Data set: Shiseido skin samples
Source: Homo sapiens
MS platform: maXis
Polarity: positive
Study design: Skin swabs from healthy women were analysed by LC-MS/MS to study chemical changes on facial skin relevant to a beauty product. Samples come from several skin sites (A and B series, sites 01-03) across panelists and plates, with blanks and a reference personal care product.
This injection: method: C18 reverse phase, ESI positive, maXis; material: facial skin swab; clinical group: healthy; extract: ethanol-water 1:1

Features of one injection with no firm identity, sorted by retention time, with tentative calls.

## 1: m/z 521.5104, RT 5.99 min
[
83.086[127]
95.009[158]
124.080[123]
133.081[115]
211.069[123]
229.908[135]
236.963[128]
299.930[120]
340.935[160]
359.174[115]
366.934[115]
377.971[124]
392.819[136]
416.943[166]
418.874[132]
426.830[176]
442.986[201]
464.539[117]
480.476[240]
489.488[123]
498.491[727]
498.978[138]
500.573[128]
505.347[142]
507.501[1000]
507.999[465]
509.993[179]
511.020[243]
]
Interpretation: Losses from the precursor: CH4O to 489.488.

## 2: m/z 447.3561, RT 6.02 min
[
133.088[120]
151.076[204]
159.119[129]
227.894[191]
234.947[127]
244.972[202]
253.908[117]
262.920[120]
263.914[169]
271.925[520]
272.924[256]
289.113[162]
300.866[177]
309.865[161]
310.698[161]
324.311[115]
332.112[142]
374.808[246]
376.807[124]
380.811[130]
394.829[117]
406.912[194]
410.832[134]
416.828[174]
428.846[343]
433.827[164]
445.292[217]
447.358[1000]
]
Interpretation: Ion formula C25H48N2NaO3+; adduct and structure open. Another ion of the same compound would help confirm this. Much of the strong signal is not assigned to this ion.

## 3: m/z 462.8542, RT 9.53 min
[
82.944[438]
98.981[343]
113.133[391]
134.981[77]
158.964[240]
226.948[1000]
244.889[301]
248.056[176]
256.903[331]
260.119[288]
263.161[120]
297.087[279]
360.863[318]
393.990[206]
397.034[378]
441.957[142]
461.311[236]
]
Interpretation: Likely inorganic or metal-containing ion. A better scan would help confirm this.
